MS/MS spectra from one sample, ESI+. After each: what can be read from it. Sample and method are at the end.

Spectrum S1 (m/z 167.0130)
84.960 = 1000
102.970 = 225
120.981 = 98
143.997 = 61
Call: Likely inorganic or metal-containing ion. Retention time: 183 s.

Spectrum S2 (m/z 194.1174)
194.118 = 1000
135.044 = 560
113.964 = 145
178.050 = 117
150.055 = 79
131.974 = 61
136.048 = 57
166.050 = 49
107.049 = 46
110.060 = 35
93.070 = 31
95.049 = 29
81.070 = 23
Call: Ion C11H16NO2+, likely [M+H]+ of C11H15NO2; structure open. Retention time: 184 s.
Annotated peaks: 194.118 = precursor; 150.055 = C8H8NO2+ (loss of C3H8); 135.044 = C8H7O2+ (loss of C3H9N); 110.060 = C6H8NO+ (loss of C5H8O); 107.049 = C7H7O+ (loss of C4H9NO); 95.049 = C6H7O+ (loss of C5H9NO); 93.070 = C7H9+; 81.070 = C6H9+

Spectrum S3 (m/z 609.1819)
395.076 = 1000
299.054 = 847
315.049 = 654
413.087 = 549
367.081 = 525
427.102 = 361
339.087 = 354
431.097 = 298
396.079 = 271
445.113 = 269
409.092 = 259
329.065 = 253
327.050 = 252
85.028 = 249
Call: Composition C28H33O15+; not identified further. Retention time: 181 s.
Annotated peaks: 445.113 = C22H21O10+; 431.097 = C21H19O10+; 427.102 = C22H19O9+; 413.087 = C21H17O9+; 367.081 = C20H15O7+; 339.087 = C19H15O6+; 329.065 = C17H13O7+; 327.050 = C17H11O7+; 315.049 = C16H11O7+; 299.054 = C16H11O6+; 85.028 = C4H5O2+

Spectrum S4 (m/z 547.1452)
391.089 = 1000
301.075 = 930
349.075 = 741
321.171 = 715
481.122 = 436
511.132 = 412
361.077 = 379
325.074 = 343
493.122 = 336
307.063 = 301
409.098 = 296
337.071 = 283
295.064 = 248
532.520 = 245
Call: Composition C26H27O13+; not identified further. Retention time: 184 s.

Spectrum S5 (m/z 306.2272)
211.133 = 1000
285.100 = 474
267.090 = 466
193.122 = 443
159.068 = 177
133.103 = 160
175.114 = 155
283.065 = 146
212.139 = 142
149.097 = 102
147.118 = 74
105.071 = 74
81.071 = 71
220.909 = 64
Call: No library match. No confident formula. By mass alone: 81.071 C6H9+. Retention time: 184 s.

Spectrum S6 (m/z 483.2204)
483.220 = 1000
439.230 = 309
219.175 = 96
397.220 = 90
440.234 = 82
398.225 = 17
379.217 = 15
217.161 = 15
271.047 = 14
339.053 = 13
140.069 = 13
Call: Ion C22H36NaO10+, likely [M+Na]+ of C22H36O10; structure open. Retention time: 183 s.
Annotated peaks: 483.220 = precursor; 439.230 = C21H36NaO8+ (loss of CO2); 397.220 = C19H34NaO7+ (loss of C3H2O3); 219.175 = C15H23O+

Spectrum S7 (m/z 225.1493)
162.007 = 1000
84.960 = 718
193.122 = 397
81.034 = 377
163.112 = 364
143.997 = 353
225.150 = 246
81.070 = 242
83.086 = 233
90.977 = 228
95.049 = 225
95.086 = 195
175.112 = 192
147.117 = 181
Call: Ion C13H21O3+, likely [M+H]+ of C13H20O3; structure open. Retention time: 184 s.
Annotated peaks: 225.150 = precursor; 193.122 = C12H17O2+ (loss of CH4O); 175.112 = C12H15O+ (loss of CH6O2); 163.112 = C11H15O+ (loss of C2H6O2); 147.117 = C11H15+ (loss of C2H6O3); 95.086 = C7H11+; 95.049 = C6H7O+; 83.086 = C6H11+; 81.070 = C6H9+; 81.034 = C5H5O+

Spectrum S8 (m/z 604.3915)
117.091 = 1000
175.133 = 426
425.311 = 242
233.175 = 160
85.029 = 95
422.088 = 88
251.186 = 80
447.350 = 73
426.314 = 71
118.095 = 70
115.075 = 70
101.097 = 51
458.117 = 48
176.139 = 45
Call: Ion C27H58NO13+, likely [M+NH4]+ of C27H54O13; structure open. Retention time: 184 s.
Annotated peaks: 425.311 = C21H45O8+; 251.186 = C12H27O5+; 233.175 = C12H25O4+; 175.133 = C9H19O3+; 117.091 = C6H13O2+; 115.075 = C6H11O2+; 101.097 = C6H13O+; 85.029 = C4H5O2+
Structure candidates for C27H54O13 [M+NH4]+, most likely first: CC(O)COC(C)COC(C)COC(C)COC(C)COC(C)COC(C)COC1OC(CO)C(O)C(O)C1O (in silico) 0.14; CC(CO)OCC(C)OCC(C)OCC(C)OCC(C)OCC(C)OCC(C)OC1OC(CO)C(O)C(O)C1O (in silico) 0.04; something else 0.82

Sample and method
Organism or sample type: Zea mays with Bacillus subtilis
MS platform: Q-Exactive
Study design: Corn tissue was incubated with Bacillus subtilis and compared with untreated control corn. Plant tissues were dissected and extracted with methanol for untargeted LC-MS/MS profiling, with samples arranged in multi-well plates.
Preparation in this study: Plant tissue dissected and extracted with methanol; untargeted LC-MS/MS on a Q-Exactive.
Treatment: Bacillus subtilis inoculation
Extract: methanol
Material: corn plant tissue
Title: Corn-Bacillus Interaction V
